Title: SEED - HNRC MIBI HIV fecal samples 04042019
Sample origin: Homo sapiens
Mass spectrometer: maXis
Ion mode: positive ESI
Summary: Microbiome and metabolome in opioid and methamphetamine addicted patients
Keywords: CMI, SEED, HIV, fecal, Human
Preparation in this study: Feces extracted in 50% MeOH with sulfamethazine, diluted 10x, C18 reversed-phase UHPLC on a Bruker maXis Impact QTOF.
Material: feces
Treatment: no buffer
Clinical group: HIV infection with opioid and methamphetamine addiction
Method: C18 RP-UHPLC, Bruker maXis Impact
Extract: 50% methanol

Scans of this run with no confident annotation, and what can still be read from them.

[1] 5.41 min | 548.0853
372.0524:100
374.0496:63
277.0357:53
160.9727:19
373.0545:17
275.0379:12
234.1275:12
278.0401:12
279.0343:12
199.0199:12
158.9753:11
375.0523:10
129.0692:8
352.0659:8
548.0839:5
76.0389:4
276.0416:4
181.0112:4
Neutral losses: C6H8O6 to 372.0524. Fragments with one fitting formula: 129.0692 C10H9+.

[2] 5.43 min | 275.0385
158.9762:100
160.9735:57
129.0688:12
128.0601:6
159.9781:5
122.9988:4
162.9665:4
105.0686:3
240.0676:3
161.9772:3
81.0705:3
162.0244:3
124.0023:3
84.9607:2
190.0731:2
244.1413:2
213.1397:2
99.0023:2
Ion formula probably C16H13Cl2+.
Assigned peaks: m/z 158.9762 C7H5Cl2+; m/z 129.0688 C10H9+; m/z 122.9988 C7H4Cl+

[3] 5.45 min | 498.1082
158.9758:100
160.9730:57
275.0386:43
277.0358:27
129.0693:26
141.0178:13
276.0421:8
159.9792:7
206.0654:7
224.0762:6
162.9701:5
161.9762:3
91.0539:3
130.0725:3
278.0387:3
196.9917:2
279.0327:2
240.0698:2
Ion formula probably C23H26Cl2NO7+.
Assigned peaks: m/z 275.0386 C16H13Cl2+; m/z 224.0762 C7H14NO7+; m/z 206.0654 C7H12NO6+; m/z 162.9701 C6H5Cl2O+; m/z 158.9758 C7H5Cl2+; m/z 141.0178 C6H5O4+; m/z 129.0693 C10H9+

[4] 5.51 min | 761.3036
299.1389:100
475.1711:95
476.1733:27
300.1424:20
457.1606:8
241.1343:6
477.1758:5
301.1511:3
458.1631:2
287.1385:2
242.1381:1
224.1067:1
Tentatively Bilirubin glucuronide, C=CC1=C(C)C(=Cc2[nH]c(Cc3[nH]c(C=C4NC(=O)C(C)=C4C=C)c(C)c3CCC(=O)O)c(CCC(=O)OC3OC(C(=O)O)C(O)C(O)C3O)c2C)NC1=O or a related isomer (C39H44N4O12, [M+H]+). Likely class: Tetrapyrroles and derivatives.
Assigned peaks: m/z 299.1389 C17H19N2O3+
Chance of each structure for C39H44N4O12 [M+H]+: Bilirubin glucuronide, C=CC1=C(C)C(=Cc2[nH]c(Cc3[nH]c(C=C4NC(=O)C(C)=C4C=C)c(C)c3CCC(=O)O)c(CCC(=O)OC3OC(C(=O)O)C(O)C(O)C3O)c2C)NC1=O (23%); mono(glucosyluronic acid)bilirubin, C=CC1=C(C)C(=Cc2[nH]c(Cc3[nH]c(C=C4NC(=O)C(C)=C4C=C)c(C)c3CCC(=O)OC3OC(C(=O)O)C(O)C(O)C3O)c(CCC(=O)O)c2C)NC1=O (21%); C=CC1=C(C)C(=Cc2[nH]c(Cc3[nH]c(C=C4NC(=O)C(C)=C4C=C)c(C)c3CCC(=O)O)c(CCC(=O)OC3C(O)C(O)OC(C(=O)O)C3O)c2C)NC1=O (3%); C=CC1=C(C)C(=Cc2[nH]c(Cc3[nH]c(C=C4NC(=O)C(C)=C4C=C)c(C)c3CCC(=O)O)c(CCC(=O)OC3C(O)OC(C(=O)O)C(O)C3O)c2C)NC1=O (3%); other (50%)

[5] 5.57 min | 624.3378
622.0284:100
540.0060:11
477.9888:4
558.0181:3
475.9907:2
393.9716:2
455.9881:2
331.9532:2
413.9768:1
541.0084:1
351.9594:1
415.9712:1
Ion formula probably C32H50NO11+. This spectrum alone may not be enough to confirm it. Much of the strong signal is not assigned to this ion.

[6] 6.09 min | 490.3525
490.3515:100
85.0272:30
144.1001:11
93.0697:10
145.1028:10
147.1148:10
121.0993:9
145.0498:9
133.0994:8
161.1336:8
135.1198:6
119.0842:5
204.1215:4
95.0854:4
Ion formula probably C29H48NO5+. This spectrum alone may not be enough to confirm it.
Assigned peaks: m/z 490.3515 precursor; m/z 204.1215 C9H18NO4+; m/z 145.0498 C6H9O4+; m/z 119.0842 C9H11+; m/z 95.0854 C7H11+; m/z 93.0697 C7H9+; m/z 85.0272 C4H5O2+

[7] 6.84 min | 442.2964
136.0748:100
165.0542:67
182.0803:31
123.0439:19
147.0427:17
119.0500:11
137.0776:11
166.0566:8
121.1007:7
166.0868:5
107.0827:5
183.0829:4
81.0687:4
A weak lead: FA 18:3 amide of tyrosine, C27H39NO4, [M+H]+.
Assigned peaks: m/z 182.0803 C9H12NO3+; m/z 165.0542 C9H9O3+; m/z 147.0427 C9H7O2+; m/z 136.0748 C8H10NO+; m/z 123.0439 C7H7O2+; m/z 121.1007 C9H13+

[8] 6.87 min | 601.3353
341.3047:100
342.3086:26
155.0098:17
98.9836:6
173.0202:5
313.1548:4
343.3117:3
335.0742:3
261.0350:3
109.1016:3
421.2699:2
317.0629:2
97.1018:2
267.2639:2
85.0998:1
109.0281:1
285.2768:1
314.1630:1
Likely the lipid LPI 18:0 (C27H53O12P, [M+H]+).
Assigned peaks: m/z 341.3047 C21H41O3+; m/z 313.1548 C16H26O4P+; m/z 173.0202 C3H10O6P+; m/z 155.0098 C3H8O5P+; m/z 98.9836 H4O4P+

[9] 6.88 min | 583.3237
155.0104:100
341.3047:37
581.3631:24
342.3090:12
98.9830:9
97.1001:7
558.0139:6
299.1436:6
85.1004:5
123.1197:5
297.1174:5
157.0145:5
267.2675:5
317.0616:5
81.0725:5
Likely the lipid LPI 18:0 (C27H53O12P, [M+H-H2O]+).
Assigned peaks: m/z 341.3047 C21H41O3+; m/z 317.0616 C9H18O10P+; m/z 267.2675 C18H35O+; m/z 155.0104 C3H8O5P+; m/z 98.9830 H4O4P+; m/z 97.1001 C7H13+; m/z 85.1004 C6H13+

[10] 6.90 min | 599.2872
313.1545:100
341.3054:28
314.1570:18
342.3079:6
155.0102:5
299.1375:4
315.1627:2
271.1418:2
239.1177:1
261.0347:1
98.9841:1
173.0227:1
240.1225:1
Tentatively C=CC1=C(C)C(=Cc2[nH]c(Cc3[nH]c(C=C4NC(=O)C(C)=C4C=C)c(C)c3CCC(=O)O)c(CCC(=O)OC)c2C)NC1=O or a related isomer (C34H38N4O6, [M+H]+). Likely class: Tetrapyrroles and derivatives.
Assigned peaks: m/z 313.1545 C18H21N2O3+; m/z 299.1375 C17H19N2O3+
Chance of each structure for C34H38N4O6 [M+H]+: C=CC1=C(C)C(=Cc2[nH]c(Cc3[nH]c(C=C4NC(=O)C(C)=C4C=C)c(C)c3CCC(=O)O)c(CCC(=O)OC)c2C)NC1=O (18%); C=CC1=C(C)C(=O)NC1=Cc1[nH]c(C(C)c2[nH]c(C=C3NC(=O)C(C)=C3C=C)c(C)c2CCC(=O)O)c(CCC(=O)O)c1C (10%); C=CC1=C(C)C(=Cc2[nH]c(Cc3[nH]c(C=C4NC(=O)C(C)=C4C=C)c(C)c3CCC(=O)OC)c(CCC(=O)O)c2C)NC1=O (8%); C=CC1=C(C)C(=O)NC1=Cc1[nH]c(Cc2[nH]c(C=C3NC(=O)C(C)=C3C=C)c(C)c2CCC(=O)OC)c(CCC(=O)O)c1C (5%); other (59%)

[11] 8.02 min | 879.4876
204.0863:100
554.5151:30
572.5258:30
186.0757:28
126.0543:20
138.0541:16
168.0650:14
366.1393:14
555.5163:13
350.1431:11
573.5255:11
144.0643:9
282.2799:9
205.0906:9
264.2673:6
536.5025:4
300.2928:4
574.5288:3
Fragments with one fitting formula: 168.0650 C8H10NO3+, 144.0643 C6H10NO3+.

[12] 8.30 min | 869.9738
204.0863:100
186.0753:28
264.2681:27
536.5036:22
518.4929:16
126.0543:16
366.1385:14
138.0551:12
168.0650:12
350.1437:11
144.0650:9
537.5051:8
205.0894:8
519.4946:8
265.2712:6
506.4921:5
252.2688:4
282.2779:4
Fragments with one fitting formula: 168.0650 C8H10NO3+, 144.0650 C6H10NO3+, 138.0551 C7H8NO2+.

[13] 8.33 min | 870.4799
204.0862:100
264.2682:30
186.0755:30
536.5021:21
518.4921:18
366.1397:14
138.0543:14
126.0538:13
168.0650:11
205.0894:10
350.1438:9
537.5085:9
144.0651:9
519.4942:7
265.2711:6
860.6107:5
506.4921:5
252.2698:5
Fragments with one fitting formula: 168.0650 C8H10NO3+, 144.0651 C6H10NO3+, 138.0543 C7H8NO2+.

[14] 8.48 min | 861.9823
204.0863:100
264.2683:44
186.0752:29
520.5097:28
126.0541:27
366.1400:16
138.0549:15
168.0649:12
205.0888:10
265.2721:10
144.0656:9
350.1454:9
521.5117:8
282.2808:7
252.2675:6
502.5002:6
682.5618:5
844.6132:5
Fragments with one fitting formula: 168.0649 C8H10NO3+, 144.0656 C6H10NO3+, 138.0549 C7H8NO2+.

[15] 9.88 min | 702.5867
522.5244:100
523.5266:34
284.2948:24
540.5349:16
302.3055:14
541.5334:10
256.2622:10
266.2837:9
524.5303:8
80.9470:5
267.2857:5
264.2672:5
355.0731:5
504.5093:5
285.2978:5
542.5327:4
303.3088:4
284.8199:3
A weak lead: HexCer 34:0;O2, C40H79NO8, [M+H]+.
Assigned peaks: m/z 541.5334 C38H69O+; m/z 540.5349 C34H70NO3+; m/z 522.5244 C34H68NO2+; m/z 302.3055 C18H40NO2+; m/z 284.2948 C18H38NO+; m/z 266.2837 C18H36N+; m/z 264.2672 C18H34N+; m/z 256.2622 C16H34NO+

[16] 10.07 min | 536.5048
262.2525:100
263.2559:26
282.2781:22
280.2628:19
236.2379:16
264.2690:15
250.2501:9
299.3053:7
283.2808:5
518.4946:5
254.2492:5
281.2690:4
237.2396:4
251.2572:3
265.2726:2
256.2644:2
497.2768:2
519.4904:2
Ion formula probably C34H66NO3+. Another ion of the same compound would help confirm this.
Assigned peaks: m/z 282.2781 C18H36NO+; m/z 280.2628 C18H34NO+; m/z 262.2525 C18H32N+
